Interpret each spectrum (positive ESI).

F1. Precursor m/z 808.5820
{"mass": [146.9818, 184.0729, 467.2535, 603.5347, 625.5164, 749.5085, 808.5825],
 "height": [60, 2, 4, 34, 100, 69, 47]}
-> Best ion formula, uncertain: C44H84NNaO8P+. (p = 0.64). Observed at 1242 s.

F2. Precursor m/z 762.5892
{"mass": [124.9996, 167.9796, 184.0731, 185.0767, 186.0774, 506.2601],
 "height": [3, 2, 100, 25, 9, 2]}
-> Best ion formula, uncertain: C42H83NO8P+. What was isolated is the M+2 isotope of that ion. (p = 0.86). Observed at 1248 s.

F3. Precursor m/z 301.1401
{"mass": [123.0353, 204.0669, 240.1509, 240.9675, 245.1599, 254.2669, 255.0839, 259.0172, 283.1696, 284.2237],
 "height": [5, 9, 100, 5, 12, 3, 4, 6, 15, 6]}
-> Best ion formula, uncertain: C16H22NaO4+. A better scan would help confirm this. Observed at 1255 s.

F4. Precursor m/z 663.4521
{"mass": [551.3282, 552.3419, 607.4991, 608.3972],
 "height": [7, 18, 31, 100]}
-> Ion C42H64O4P+, likely [M+H]+ of C42H63O4P; structure open. (p = 0.71). Observed at 1260 s.
Chance of each structure for C42H63O4P [M+H]+: Tris(2,4-di-tert-butylphenyl)phosphate, CC(C)(C)c1ccc(OP(=O)(Oc2ccc(C(C)(C)C)cc2C(C)(C)C)Oc2ccc(C(C)(C)C)cc2C(C)(C)C)c(C(C)(C)C)c1, p=0.40 | not listed, p=0.60

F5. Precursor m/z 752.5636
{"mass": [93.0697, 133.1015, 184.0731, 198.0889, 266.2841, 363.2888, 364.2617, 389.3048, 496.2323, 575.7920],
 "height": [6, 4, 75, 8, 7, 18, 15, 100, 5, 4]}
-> Formula candidates: C41H79NNaO9+ 0.41. Small ions: 93.0697 C7H9+. Observed at 1264 s.

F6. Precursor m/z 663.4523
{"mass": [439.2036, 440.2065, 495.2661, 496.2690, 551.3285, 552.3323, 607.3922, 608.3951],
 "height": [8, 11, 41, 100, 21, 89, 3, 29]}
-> [M+H]+ of C42H63O4P; best candidate, uncertain: Tris(2,4-di-tert-butylphenyl)phosphate, CC(C)(C)c1ccc(OP(=O)(Oc2ccc(C(C)(C)C)cc2C(C)(C)C)Oc2ccc(C(C)(C)C)cc2C(C)(C)C)c(C(C)(C)C)c1. Observed at 1268 s.

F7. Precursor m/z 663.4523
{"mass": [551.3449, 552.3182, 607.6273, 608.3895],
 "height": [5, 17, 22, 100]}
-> Best ion formula, uncertain: C42H64O4P+. A better scan would help confirm this. Much of the strong signal is not assigned to this ion. Observed at 1269 s.

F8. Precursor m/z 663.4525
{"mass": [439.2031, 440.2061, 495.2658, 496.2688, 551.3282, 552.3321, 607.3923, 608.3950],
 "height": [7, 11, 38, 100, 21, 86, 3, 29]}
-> [M+H]+ of C42H63O4P; best candidate, uncertain: Tris(2,4-di-tert-butylphenyl)phosphate, CC(C)(C)c1ccc(OP(=O)(Oc2ccc(C(C)(C)C)cc2C(C)(C)C)Oc2ccc(C(C)(C)C)cc2C(C)(C)C)c(C(C)(C)C)c1. Observed at 1280 s.

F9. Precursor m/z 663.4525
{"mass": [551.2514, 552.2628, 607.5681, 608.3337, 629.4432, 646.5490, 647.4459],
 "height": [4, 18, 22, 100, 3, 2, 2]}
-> Composition C42H64O4P+; not identified further. A better scan would help confirm this. Much of the strong signal is not assigned to this ion. Observed at 1281 s.

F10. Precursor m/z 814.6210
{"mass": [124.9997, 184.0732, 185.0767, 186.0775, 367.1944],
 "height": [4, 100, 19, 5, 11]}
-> A weak lead: PC 38:3, C46H86NO8P, [M+H]+. What was isolated is the M+2 isotope of that ion. (p = 0.67). Observed at 1282 s.

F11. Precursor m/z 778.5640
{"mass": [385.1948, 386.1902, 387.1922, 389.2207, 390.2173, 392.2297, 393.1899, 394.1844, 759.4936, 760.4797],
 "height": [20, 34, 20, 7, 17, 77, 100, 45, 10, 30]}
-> Composition C45H79NO7P+; not identified further. What was isolated is the M+2 isotope of that ion. Observed at 1285 s.

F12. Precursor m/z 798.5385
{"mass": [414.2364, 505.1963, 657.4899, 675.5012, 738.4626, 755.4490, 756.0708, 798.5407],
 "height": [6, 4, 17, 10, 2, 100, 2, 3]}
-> Composition C45H78NNaO7P+; not identified further. A better scan would help confirm this. Much of the strong signal is not assigned to this ion. Observed at 1286 s.

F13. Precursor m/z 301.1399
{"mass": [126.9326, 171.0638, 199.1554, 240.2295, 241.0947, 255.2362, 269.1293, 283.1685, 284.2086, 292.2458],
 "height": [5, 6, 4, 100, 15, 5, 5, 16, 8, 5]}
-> Best ion formula, uncertain: C16H22NaO4+. A better scan would help confirm this. Observed at 1288 s.

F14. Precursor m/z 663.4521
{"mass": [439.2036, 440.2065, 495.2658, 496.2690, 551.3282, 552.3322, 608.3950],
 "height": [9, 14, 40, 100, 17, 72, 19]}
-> [M+H]+ of C42H63O4P; best candidate, uncertain: Tris(2,4-di-tert-butylphenyl)phosphate, CC(C)(C)c1ccc(OP(=O)(Oc2ccc(C(C)(C)C)cc2C(C)(C)C)Oc2ccc(C(C)(C)C)cc2C(C)(C)C)c(C(C)(C)C)c1. Observed at 1291 s.

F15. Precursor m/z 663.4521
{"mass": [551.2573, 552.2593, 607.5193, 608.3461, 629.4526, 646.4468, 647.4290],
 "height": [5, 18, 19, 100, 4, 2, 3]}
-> Composition C42H64O4P+; not identified further. A better scan would help confirm this. Much of the strong signal is not assigned to this ion. Observed at 1291 s.

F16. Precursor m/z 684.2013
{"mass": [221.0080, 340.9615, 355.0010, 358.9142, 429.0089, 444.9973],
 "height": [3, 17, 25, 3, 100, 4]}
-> Reads as siloxane background ion. A better scan would help confirm this. (p = 0.93). Observed at 1292 s.

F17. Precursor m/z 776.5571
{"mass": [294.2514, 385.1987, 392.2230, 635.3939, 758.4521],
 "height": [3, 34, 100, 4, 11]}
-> Composition C45H79NO7P+; not identified further. Class: Glycerophospholipids. A better scan would help confirm this. (p = 0.98). Observed at 1293 s.

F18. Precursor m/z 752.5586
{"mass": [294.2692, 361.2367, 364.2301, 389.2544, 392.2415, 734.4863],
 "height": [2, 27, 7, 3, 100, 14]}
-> Best ion formula, uncertain: C43H79NO7P+. A better scan would help confirm this. Observed at 1297 s.

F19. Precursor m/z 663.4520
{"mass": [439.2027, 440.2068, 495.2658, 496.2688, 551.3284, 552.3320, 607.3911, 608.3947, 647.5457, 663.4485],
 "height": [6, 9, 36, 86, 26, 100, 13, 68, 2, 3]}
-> [M+H]+ of C42H63O4P; best candidate, uncertain: Tris(2,4-di-tert-butylphenyl)phosphate, CC(C)(C)c1ccc(OP(=O)(Oc2ccc(C(C)(C)C)cc2C(C)(C)C)Oc2ccc(C(C)(C)C)cc2C(C)(C)C)c(C(C)(C)C)c1. Observed at 1301 s.

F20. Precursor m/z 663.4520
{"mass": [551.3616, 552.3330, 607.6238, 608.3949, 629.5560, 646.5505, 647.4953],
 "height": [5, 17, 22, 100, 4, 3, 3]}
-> Composition C42H64O4P+; not identified further. A better scan would help confirm this. Observed at 1301 s.

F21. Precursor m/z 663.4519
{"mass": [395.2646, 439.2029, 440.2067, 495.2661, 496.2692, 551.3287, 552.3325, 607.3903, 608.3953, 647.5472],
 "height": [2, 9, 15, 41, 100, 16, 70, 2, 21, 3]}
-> [M+H]+ of C42H63O4P; best candidate, uncertain: Tris(2,4-di-tert-butylphenyl)phosphate, CC(C)(C)c1ccc(OP(=O)(Oc2ccc(C(C)(C)C)cc2C(C)(C)C)Oc2ccc(C(C)(C)C)cc2C(C)(C)C)c(C(C)(C)C)c1. Observed at 1309 s.

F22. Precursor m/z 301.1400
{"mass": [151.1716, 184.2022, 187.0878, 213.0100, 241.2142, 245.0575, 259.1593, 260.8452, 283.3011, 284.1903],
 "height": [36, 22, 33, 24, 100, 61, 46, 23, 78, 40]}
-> Composition C16H22NaO4+; not identified further. Another ion of the same compound would help confirm this. Observed at 1319 s.

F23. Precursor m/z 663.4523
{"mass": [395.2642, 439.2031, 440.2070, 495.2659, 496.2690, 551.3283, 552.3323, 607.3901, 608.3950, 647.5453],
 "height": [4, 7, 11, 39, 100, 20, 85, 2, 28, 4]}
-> [M+H]+ of C42H63O4P; best candidate, uncertain: Tris(2,4-di-tert-butylphenyl)phosphate, CC(C)(C)c1ccc(OP(=O)(Oc2ccc(C(C)(C)C)cc2C(C)(C)C)Oc2ccc(C(C)(C)C)cc2C(C)(C)C)c(C(C)(C)C)c1. Observed at 1319 s.

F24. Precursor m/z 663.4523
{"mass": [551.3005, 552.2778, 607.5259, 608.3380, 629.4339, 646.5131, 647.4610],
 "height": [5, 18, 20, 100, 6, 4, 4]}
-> Composition C42H64O4P+; not identified further. A better scan would help confirm this. Much of the strong signal is not assigned to this ion. Observed at 1319 s.

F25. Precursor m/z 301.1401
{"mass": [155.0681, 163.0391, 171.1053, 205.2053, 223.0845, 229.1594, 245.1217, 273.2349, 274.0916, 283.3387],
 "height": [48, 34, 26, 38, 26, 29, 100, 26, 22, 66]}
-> Composition C16H22NaO4+; not identified further. Another ion of the same compound would help confirm this. Observed at 1330 s.

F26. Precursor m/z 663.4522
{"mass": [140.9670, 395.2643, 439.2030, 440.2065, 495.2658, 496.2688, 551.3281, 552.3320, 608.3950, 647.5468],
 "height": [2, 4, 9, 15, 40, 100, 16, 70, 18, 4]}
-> [M+H]+ of C42H63O4P; best candidate, uncertain: Tris(2,4-di-tert-butylphenyl)phosphate, CC(C)(C)c1ccc(OP(=O)(Oc2ccc(C(C)(C)C)cc2C(C)(C)C)Oc2ccc(C(C)(C)C)cc2C(C)(C)C)c(C(C)(C)C)c1. Observed at 1334 s.

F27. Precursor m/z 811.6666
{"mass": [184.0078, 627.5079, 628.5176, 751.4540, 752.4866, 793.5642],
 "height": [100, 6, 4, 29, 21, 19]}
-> Likely the lipid SM 42:3;O2 (C47H91N2O6P, [M+H]+). A better scan would help confirm this. (p = 0.76). Observed at 1338 s.

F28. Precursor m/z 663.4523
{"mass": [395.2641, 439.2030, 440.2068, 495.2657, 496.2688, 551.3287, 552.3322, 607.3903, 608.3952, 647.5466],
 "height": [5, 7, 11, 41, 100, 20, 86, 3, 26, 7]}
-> [M+H]+ of C42H63O4P; best candidate, uncertain: Tris(2,4-di-tert-butylphenyl)phosphate, CC(C)(C)c1ccc(OP(=O)(Oc2ccc(C(C)(C)C)cc2C(C)(C)C)Oc2ccc(C(C)(C)C)cc2C(C)(C)C)c(C(C)(C)C)c1. Observed at 1344 s.

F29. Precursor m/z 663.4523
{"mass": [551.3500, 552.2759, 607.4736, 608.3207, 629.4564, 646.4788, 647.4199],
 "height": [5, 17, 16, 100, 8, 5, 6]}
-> Composition C42H64O4P+; not identified further. A better scan would help confirm this. Much of the strong signal is not assigned to this ion. Observed at 1345 s.

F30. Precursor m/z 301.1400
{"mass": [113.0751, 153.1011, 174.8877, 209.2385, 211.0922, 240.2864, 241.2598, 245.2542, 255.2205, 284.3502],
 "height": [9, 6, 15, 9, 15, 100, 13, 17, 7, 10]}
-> Composition C16H22NaO4+; not identified further. Another ion of the same compound would help confirm this. Observed at 1346 s.

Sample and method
Organism or sample type: Homo sapiens
Instrument: LTQ Velos ETD
Clinical group: undiagnosed disease patient or family member
Material: cerebrospinal fluid
Method: lipidomics LC-MS/MS positive mode
Project: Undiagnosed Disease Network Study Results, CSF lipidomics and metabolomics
